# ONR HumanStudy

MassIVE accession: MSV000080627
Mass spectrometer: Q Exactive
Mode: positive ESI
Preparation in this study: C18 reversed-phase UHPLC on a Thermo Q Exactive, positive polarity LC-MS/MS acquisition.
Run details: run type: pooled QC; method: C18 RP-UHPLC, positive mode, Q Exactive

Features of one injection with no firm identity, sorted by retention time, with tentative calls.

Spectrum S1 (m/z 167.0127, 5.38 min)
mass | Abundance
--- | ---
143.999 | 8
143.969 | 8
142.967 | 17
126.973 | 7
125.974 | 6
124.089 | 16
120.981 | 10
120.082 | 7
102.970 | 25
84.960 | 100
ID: Reads as calcium adduct ion (CaC5H7N2O2+).

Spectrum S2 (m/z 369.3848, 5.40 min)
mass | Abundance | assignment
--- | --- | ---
369.385 | 70 | precursor
328.238 | 9 | 
327.232 | 6 | 
325.329 | 34 | 
325.218 | 9 | 
324.325 | 100 | C21H42NO+ (C2H7N lost)
124.088 | 8 | 
91.058 | 11 | 
71.086 | 7 | C5H11+
57.071 | 8 | C4H9+
ID: Tentatively Stearamidopropyl dimethylamine, CCCCCCCCCCCCCCCCCC(=O)NCCCN(C)C or a related isomer (C23H48N2O, [M+H]+).
Chance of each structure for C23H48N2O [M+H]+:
Stearamidopropyl dimethylamine, CCCCCCCCCCCCCCCCCC(=O)NCCCN(C)C 0.37
N-[3-(dimethylamino)propyl]-16-methylheptadecanamide, CC(C)CCCCCCCCCCCCCCC(=O)NCCCN(C)C 0.05
something else 0.58

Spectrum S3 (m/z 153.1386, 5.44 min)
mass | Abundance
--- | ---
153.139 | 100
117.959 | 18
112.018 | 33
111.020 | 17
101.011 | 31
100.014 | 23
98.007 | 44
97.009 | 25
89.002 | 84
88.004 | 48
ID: Composition C9H17N2+; not identified further. This ion alone may not settle the call. Much of the strong signal is not assigned to this ion.

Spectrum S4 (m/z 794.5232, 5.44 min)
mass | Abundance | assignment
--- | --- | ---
291.231 | 14 | C19H31O2+
247.206 | 10 | C17H27O+
184.073 | 18 | C9H12O4+•
133.086 | 12 | C6H13O3+
89.060 | 18 | C4H9O2+
87.044 | 11 | C4H7O2+
85.101 | 10 | C6H13+
73.029 | 100 | C3H5O2+
71.086 | 20 | C5H11+
57.070 | 11 | C4H9+
ID: Ion C40H76NO14+, likely [M+NH4]+ of C40H72O14; structure open. This scan alone may not settle the call.
Chance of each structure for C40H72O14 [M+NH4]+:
CCCCCCCCCc1ccc(OCCOCCOCCOCCOCCOCCOCCOCCOCCOCCOCCOCC(=O)OC)cc1 0.08
CCCCCCCCCc1ccc(OCCOCCOCCOCCOCCOCCOCCOCCOCCOCCOCCOCCC(=O)O)cc1 0.07
CCCCCCCCCc1ccc(OCCOCCOCCOCCOCCOCCOCCOCCOCCOCCOCCOCCOC=O)cc1 (in silico) 0.05
something else 0.80

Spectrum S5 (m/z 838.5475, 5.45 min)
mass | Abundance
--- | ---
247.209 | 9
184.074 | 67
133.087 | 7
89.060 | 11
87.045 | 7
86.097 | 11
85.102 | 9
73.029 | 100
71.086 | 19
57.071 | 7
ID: Unknown.

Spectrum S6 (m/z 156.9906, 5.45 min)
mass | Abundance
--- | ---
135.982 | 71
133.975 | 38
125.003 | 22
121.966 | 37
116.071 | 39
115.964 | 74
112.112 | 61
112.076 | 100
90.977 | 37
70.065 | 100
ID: Likely inorganic or metal-containing ion. This scan alone may not settle the call.

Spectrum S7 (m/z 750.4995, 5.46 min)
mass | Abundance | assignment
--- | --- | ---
291.236 | 12 | 
247.209 | 10 | 
133.086 | 14 | C6H13O3+
121.065 | 9 | C8H9O+
89.060 | 22 | C4H9O2+
87.044 | 8 | C4H7O2+
85.101 | 12 | C6H13+
73.029 | 100 | C3H5O2+
71.086 | 19 | C5H11+
57.071 | 7 | C4H9+
ID: Ion C38H72NO13+, likely [M+NH4]+ of C38H68O13; structure open. Class: Phenol ethers.
Chance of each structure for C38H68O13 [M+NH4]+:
CCCCCCCCCc1ccc(OCCOCCOCCOCCOCCOCCOCCOCCOCCOCCOCCC(=O)O)cc1 0.13
CCCCCCCCCc1ccc(OCCOCCOCCOCCOCCOCCOCCOCCOCCOCCOCC(=O)OC)cc1 0.10
CCCCCCCCCc1ccc(OCCOCCOCCOCCOCCOCCOCCOCCOCCOCCOCCOC=O)cc1 (in silico) 0.10
something else 0.67

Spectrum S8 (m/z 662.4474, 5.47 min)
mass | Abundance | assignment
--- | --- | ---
291.231 | 15 | C19H31O2+
247.205 | 12 | C17H27O+
133.086 | 22 | C6H13O3+
121.065 | 12 | C8H9O+
89.060 | 33 | C4H9O2+
87.044 | 10 | C4H7O2+
85.101 | 14 | C6H13+
73.029 | 100 | C3H5O2+
71.086 | 25 | C5H11+
57.070 | 9 | C4H9+
ID: Ion C34H64NO11+, likely [M+NH4]+ of C34H60O11; structure open.
Chance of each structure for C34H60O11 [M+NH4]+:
CCCCCCCCCc1ccc(OCCOCCOCCOCCOCCOCCOCCOCCOCCOC=O)cc1 (in silico) 0.14
CCCCCCCCCc1ccc(OCCOCCOCCOCCOCCOCCOCCOCCOCCC(=O)O)cc1 0.13
CCCCCCCCCc1ccc(OCCOCCOCCOCCOCCOCCOCCOCCOCC(=O)OC)cc1 0.05
something else 0.68

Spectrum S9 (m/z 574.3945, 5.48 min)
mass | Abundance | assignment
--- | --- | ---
291.231 | 22 | C19H31O2+
247.205 | 19 | C17H27O+
165.093 | 20 | 
133.086 | 35 | C6H13O3+
121.065 | 29 | C8H9O+
89.060 | 49 | C4H9O2+
85.101 | 21 | C6H13+
73.029 | 100 | C3H5O2+
71.086 | 30 | C5H11+
57.070 | 13 | C4H9+
ID: Tentatively CCCCCCCCCc1ccc(OCCOCCOCCOCCOCCOCCOCCC(=O)O)cc1 or a related isomer (C30H52O9, [M+NH4]+).
Chance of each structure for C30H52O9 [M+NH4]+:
CCCCCCCCCc1ccc(OCCOCCOCCOCCOCCOCCOCCC(=O)O)cc1 0.21
CCCCCCCCCc1ccc(OCCOCCOCCOCCOCCOCCOCCOC=O)cc1 (in silico) 0.05
something else 0.74

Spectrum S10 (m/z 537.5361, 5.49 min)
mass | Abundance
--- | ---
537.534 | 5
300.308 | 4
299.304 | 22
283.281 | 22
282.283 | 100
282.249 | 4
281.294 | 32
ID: Composition C34H69N2O2+; not identified further. This scan alone may not settle the call. Much of the strong signal is not assigned to this ion.

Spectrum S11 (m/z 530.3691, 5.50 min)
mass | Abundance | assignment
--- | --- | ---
359.206 | 39 | C18H31O7+
291.231 | 27 | C19H31O2+
165.091 | 33 | C10H13O2+
133.086 | 48 | 
121.065 | 38 | C8H9O+
89.060 | 69 | 
85.101 | 27 | C6H13+
73.029 | 100 | C3H5O2+
71.086 | 39 | C5H11+
57.070 | 18 | C4H9+
ID: Tentatively CCCCCCCCc1ccc(OCCOCCOCCOCCOCCOCCOCC=O)cc1 or a related isomer (C28H48O8, [M+NH4]+).

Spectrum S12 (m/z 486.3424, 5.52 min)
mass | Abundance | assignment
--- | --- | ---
351.250 | 70 | 
327.226 | 33 | 
315.179 | 82 | C16H27O6+
165.091 | 59 | C10H13O2+
133.086 | 55 | 
121.065 | 74 | C8H9O+
89.060 | 81 | 
85.101 | 33 | C6H13+
73.029 | 100 | C3H5O2+
71.086 | 56 | C5H11+
ID: Ion C26H48NO7+, likely [M+NH4]+ of C26H44O7; structure open.

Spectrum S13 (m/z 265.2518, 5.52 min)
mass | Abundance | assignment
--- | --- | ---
265.252 | 70 | precursor
135.117 | 31 | C10H15+
109.101 | 43 | C8H13+
98.984 | 100 | 
97.101 | 56 | C7H13+
95.085 | 64 | C7H11+
83.086 | 53 | C6H11+
81.070 | 55 | C6H9+
69.070 | 72 | C5H9+
57.070 | 35 | C4H9+
ID: Composition C18H33O+; not identified further.

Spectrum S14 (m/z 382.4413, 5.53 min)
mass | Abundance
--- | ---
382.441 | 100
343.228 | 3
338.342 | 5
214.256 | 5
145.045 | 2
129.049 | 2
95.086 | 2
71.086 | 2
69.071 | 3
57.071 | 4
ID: Best ion formula, uncertain: C26H56N+.

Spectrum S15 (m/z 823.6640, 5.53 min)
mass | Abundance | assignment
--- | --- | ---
764.600 | 6 | 
641.614 | 14 | 
640.598 | 26 | 
373.238 | 7 | 
327.231 | 6 | 
184.073 | 100 | 
146.982 | 48 | C2H5NaO4P+
125.001 | 5 | 
90.977 | 5 | 
86.096 | 73 | C5H12N+
ID: Best ion formula, uncertain: C46H93N2NaO6P+.
